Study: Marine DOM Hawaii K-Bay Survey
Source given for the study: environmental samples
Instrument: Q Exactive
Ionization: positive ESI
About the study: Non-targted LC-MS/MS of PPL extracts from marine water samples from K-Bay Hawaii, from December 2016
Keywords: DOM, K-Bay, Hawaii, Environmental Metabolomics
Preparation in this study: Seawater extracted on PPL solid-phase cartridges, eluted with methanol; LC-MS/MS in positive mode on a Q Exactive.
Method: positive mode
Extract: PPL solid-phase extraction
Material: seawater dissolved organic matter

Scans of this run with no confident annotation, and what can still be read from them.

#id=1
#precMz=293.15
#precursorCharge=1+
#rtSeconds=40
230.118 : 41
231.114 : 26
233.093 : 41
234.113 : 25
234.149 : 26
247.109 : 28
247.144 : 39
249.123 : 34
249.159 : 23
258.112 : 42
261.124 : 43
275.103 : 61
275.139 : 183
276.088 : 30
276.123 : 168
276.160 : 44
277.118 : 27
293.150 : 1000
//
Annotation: No annotation.

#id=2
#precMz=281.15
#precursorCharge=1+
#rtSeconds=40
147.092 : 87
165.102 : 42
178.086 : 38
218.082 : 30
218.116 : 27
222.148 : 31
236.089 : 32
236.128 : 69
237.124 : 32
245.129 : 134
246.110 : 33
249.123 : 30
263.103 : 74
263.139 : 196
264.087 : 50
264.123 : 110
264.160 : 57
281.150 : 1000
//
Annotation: Fragments with one fitting formula: 147.092 C9H11N2+.

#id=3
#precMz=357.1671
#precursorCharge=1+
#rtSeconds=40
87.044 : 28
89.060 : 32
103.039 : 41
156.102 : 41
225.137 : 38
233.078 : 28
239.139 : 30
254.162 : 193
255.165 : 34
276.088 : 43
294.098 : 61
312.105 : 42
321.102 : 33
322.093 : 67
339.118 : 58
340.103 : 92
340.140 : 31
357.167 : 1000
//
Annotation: Fragments with one fitting formula: 103.039 C4H7O3+, 89.060 C4H9O2+, 87.044 C4H7O2+.

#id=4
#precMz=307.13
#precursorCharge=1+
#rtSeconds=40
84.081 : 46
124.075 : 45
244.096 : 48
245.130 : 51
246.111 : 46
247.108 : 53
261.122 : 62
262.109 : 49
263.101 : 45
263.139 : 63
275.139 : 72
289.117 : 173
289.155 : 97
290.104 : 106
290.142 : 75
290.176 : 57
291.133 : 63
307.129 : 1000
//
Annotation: Fragments with one fitting formula: 84.081 C5H10N+.

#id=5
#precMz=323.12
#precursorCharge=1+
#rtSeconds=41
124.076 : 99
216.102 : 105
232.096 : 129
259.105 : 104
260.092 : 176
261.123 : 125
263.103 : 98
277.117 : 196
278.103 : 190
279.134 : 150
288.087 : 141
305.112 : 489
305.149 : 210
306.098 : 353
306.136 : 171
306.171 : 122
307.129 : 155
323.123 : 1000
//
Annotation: Unassigned.

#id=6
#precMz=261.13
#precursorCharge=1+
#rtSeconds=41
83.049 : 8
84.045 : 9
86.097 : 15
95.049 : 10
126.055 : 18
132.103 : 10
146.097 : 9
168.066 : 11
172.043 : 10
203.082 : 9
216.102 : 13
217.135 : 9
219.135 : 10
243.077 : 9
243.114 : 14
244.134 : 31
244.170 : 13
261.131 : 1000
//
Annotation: Unassigned.

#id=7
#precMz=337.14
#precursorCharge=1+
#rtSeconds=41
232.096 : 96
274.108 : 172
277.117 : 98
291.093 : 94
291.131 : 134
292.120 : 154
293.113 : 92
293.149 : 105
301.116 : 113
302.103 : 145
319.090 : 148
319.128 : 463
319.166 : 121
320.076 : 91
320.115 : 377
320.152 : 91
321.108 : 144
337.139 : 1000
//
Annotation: No confident match or formula.

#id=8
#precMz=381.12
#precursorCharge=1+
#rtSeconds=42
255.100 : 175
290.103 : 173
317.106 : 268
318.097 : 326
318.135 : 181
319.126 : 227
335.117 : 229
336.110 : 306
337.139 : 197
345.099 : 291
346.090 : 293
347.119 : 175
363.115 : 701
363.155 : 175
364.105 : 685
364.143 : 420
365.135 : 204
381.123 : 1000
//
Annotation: Not annotated.

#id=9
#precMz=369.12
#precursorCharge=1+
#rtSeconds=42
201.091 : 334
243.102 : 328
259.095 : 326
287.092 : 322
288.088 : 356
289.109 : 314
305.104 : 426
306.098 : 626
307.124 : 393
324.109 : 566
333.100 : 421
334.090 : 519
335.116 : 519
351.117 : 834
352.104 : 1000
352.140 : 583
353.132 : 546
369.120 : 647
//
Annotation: Unknown.

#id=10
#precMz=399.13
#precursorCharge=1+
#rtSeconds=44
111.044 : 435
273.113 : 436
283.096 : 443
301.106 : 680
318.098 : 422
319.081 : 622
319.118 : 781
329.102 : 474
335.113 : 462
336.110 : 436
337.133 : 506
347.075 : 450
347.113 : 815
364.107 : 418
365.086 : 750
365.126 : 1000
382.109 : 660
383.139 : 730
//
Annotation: Reads as metal adduct ion. Confidence 0.73.

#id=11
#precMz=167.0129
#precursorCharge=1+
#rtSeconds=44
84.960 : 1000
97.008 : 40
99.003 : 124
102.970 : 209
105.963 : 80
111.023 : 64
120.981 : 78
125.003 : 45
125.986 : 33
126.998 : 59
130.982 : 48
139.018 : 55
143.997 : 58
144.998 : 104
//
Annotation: Likely calcium adduct ion: CaC5H7N2O2+. This scan alone may not settle the call. Confidence 0.76.

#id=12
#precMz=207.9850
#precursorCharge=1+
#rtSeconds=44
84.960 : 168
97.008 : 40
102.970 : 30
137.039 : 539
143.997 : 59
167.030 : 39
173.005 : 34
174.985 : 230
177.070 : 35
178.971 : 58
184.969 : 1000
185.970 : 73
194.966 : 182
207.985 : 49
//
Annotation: Reads as inorganic or metal-containing ion. Confidence 0.80.

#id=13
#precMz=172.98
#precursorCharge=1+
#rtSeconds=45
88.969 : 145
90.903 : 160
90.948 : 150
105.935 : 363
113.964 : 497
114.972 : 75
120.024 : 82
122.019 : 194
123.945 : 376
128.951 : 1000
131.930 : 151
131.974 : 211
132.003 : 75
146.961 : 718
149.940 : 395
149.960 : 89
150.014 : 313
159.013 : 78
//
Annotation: Reads as inorganic or metal-containing ion. Confidence 0.80.

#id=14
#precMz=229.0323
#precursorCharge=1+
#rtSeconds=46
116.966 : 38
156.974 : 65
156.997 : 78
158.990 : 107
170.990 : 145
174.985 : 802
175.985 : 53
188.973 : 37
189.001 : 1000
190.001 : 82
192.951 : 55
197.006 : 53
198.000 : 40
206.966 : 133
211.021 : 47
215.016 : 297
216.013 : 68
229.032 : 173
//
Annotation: No confident match or formula.

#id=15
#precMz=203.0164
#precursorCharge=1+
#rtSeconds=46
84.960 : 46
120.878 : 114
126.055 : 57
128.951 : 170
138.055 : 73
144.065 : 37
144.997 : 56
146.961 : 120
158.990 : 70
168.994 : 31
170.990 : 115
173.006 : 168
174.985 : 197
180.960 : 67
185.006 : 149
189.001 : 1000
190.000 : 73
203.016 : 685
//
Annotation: Likely calcium adduct ion: CaC5H11N2O2S+. This scan alone may not settle the call. Confidence 0.78.

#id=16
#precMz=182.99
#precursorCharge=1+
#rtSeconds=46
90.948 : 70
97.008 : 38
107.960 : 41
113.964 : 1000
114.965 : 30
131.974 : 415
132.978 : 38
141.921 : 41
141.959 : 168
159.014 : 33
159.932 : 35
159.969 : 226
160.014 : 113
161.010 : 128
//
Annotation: Reads as inorganic or metal-containing ion. Confidence 0.80.

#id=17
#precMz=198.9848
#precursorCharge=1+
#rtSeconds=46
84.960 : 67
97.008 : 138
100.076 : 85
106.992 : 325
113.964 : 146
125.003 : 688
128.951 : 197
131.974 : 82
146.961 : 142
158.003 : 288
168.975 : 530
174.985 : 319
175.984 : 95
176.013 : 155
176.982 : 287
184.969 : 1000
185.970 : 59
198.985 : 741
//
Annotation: Reads as inorganic or metal-containing ion. Confidence 0.80.

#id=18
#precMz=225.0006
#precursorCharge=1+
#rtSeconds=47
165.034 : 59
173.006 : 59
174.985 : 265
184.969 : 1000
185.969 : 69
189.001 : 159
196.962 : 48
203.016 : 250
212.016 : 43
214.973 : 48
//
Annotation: No annotation.

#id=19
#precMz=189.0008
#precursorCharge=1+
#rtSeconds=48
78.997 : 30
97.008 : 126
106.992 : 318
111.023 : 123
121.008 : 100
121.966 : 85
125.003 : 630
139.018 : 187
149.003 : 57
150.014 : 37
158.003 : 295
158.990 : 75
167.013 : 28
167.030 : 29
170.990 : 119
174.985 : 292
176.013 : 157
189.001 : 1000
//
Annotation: No annotation.

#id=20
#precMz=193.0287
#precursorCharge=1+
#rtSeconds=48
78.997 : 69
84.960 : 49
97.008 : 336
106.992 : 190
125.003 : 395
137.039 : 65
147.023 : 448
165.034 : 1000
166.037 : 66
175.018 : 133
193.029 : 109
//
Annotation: No annotation.

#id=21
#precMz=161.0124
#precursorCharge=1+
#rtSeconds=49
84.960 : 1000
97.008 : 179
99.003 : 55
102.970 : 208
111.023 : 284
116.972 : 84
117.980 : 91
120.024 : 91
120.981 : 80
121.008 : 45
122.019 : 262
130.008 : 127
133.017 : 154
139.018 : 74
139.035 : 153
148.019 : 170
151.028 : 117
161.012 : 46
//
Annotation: Likely calcium adduct ion: CaC4H9O4+. This scan alone may not settle the call. Confidence 0.71.

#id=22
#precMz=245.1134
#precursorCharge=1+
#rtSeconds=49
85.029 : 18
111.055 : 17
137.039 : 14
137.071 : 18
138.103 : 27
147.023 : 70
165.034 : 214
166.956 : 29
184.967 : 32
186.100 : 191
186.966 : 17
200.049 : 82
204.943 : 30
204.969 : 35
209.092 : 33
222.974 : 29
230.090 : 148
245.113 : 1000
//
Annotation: Fragments with one fitting formula: 111.055 C5H7N2O+, 85.029 C4H5O2+.

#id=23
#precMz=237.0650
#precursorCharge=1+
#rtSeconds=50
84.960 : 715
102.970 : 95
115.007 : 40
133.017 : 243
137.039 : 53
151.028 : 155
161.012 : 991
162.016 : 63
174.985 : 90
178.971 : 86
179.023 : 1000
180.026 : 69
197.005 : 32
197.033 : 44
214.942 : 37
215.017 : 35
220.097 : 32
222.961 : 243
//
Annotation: Likely calcium adduct ion: CaC7H17O6+. Confidence 0.95.

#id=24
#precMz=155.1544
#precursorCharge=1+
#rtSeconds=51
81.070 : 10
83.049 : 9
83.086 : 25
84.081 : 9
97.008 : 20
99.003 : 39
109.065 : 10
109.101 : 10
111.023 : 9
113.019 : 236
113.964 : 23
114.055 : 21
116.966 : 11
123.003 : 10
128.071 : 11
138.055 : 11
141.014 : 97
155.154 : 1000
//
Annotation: Fragments with one fitting formula: 83.086 C6H11+.

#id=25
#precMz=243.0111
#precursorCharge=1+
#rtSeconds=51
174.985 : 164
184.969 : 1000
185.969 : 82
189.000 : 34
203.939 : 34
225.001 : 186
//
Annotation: Reads as inorganic or metal-containing ion. Confidence 0.80.
